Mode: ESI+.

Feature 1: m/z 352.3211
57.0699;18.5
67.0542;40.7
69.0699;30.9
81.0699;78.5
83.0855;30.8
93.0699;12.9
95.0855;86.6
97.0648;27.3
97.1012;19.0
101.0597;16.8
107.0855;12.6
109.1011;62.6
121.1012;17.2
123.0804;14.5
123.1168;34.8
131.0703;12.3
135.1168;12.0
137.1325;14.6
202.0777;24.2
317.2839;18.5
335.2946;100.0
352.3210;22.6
Precursor loses NH3 to 335.2946, H2O + NH3 to 317.2839. Likely formula C22H38O2 ([M+NH4]+, ion C22H42NO2+). Confidence 0.90. Observed at 11.1 min.

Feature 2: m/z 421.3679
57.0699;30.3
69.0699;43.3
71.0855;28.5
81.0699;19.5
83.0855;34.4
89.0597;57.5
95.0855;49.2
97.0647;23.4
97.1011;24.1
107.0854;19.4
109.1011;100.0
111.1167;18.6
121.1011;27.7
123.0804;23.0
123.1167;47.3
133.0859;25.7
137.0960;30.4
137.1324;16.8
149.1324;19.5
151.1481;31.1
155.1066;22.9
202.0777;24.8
Likely formula C27H48O3 ([M+H]+, ion C27H49O3+). Confidence 0.74. Observed at 11.0 min.

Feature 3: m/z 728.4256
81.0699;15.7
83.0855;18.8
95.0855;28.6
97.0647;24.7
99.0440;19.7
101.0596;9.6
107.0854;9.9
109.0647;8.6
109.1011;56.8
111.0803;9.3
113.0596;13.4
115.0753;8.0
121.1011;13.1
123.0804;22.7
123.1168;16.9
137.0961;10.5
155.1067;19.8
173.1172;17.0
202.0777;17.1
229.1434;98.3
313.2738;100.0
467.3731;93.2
Tentatively the lipid SQDG 25:1;O (C34H62O13S, [M+NH4]+). Confidence 0.80. Observed at 11.0 min.

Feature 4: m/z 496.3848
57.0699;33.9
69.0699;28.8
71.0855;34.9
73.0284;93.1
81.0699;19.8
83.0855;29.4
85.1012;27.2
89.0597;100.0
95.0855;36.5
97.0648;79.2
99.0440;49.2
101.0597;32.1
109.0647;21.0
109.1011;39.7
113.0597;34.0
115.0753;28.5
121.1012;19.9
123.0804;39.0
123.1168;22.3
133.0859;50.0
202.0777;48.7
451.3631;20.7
Precursor loses CH3NO to 451.3631. Best ion formula, uncertain: C25H54NO8+. This spectrum alone may not be enough to confirm it. Confidence 0.54. Observed at 11.0 min.
Candidates for C25H50O8 [M+NH4]+, with the chance of each: CCCCCCCCCCCCOCCOCCOCCOCCOCCOCC(=O)OC (12%); something else (88%)

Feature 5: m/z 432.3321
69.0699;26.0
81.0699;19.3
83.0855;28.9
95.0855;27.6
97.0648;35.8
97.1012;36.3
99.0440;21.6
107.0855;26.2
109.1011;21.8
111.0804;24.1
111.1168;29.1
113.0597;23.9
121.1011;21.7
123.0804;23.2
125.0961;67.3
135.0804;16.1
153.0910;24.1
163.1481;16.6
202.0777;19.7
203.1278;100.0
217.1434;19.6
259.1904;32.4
Likely formula C23H42O6 ([M+NH4]+, ion C23H46NO6+). Confidence 0.85. Observed at 11.1 min.

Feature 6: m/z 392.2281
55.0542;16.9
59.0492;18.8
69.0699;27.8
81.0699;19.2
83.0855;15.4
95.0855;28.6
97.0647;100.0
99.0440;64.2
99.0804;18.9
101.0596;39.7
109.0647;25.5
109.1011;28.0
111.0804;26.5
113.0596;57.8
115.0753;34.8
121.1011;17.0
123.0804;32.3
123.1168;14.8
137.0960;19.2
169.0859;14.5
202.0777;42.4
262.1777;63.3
Best ion formula, uncertain: C18H34NO8+. Confidence 0.64. Observed at 10.8 min.

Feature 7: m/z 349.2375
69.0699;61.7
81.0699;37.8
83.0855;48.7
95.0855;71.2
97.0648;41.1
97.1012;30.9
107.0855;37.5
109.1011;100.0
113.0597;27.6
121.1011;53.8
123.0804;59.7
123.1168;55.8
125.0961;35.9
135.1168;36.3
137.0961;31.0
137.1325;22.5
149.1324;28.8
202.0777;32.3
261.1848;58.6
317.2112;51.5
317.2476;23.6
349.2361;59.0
Precursor loses CH4O to 317.2112. Best ion formula, uncertain: C21H33O4+. This spectrum alone may not be enough to confirm it. Confidence 0.55. Observed at 11.1 min.

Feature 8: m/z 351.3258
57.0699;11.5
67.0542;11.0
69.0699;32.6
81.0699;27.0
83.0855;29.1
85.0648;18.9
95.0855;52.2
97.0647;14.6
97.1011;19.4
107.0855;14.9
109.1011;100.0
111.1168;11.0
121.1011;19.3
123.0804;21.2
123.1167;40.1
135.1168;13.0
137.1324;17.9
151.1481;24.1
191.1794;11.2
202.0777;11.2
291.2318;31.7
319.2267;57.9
Likely formula C23H42O2 ([M+H]+, ion C23H43O2+). Confidence 0.75. Observed at 10.8 min.

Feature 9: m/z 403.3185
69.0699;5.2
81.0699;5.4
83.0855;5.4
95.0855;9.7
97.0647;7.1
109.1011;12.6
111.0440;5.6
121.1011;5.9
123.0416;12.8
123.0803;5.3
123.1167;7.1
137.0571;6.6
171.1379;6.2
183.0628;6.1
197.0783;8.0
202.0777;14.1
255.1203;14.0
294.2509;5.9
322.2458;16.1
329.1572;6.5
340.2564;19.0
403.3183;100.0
Likely formula C24H44O3 ([M+Na]+, ion C24H44NaO3+). This ion alone may not settle the call. Confidence 0.77. Observed at 11.1 min.

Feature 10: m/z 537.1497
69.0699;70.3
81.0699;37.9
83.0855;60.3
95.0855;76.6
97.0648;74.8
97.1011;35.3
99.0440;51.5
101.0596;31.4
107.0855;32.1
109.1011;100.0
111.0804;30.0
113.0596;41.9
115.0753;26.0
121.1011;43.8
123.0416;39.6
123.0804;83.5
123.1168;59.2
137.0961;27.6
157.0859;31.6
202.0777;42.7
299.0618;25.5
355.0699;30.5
Small ions: 123.1168 C9H15+, 113.0596 C6H9O2+, 109.1011 C8H13+, 99.0440 C5H7O2+, 97.0648 C6H9O+, 95.0855 C7H11+, 83.0855 C6H11+, 69.0699 C5H9+. No confident formula. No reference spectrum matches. Observed at 11.2 min.

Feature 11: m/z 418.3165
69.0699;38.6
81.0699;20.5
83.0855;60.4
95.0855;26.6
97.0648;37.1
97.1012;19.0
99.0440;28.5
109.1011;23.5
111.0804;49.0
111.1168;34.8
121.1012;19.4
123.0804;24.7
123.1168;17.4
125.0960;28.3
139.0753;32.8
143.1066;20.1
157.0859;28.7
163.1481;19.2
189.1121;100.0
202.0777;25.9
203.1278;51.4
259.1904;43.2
Likely formula C22H40O6 ([M+NH4]+, ion C22H44NO6+). Confidence 0.83. Observed at 10.9 min.

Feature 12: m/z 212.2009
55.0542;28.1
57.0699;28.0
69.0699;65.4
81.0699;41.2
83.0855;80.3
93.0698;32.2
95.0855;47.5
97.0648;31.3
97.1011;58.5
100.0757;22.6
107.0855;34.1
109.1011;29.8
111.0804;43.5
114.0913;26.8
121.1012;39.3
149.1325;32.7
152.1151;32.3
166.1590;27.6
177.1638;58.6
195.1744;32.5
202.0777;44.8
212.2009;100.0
Precursor loses NH3 to 195.1744, H2O + NH3 to 177.1638, C2H6O to 166.1590. Tentatively the lipid FA 13:1 amide (C13H25NO, [M+H]+). Confidence 0.56. Observed at 11.3 min.

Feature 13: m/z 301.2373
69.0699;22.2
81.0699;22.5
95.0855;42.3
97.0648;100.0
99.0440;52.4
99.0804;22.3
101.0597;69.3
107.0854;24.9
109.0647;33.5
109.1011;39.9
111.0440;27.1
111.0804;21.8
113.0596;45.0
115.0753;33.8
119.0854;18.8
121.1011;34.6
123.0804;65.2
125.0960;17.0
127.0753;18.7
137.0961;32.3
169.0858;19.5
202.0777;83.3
Likely formula C17H32O4 ([M+H]+, ion C17H33O4+). Confidence 0.89. Observed at 11.2 min.

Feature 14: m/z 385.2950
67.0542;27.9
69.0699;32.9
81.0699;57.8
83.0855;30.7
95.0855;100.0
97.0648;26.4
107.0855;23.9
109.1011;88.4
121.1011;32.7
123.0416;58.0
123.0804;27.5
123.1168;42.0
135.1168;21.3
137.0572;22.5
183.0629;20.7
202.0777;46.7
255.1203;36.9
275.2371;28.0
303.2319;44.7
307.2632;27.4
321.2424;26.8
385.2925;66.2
Best ion formula, uncertain: C22H41O5+. Confidence 0.71. Observed at 10.8 min.

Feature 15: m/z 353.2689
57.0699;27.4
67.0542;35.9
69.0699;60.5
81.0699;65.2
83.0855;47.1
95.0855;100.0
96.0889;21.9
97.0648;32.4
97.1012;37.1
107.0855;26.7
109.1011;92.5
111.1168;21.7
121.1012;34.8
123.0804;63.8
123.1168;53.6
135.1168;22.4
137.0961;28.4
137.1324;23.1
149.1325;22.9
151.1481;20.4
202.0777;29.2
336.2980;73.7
Small ions: 123.1168 C9H15+, 109.1011 C8H13+, 97.1012 C7H13+, 95.0855 C7H11+, 83.0855 C6H11+, 81.0699 C6H9+, 69.0699 C5H9+, 67.0542 C5H7+. No confident formula. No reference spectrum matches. Observed at 11.1 min.

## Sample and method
Mass spectrometer: Orbitrap Exploris 120
Preparation in this study: Positive mode LC-MS/MS on an Orbitrap Exploris 120, data-dependent MS2 acquisition.
This injection: material: marine dissolved organic matter; method: positive mode, MS2, Orbitrap Exploris 120
Title: DOM Interlab LCMS Study - Lab 19
Keywords: Marine DOM, Algal Extract, Interlab LCMS Study
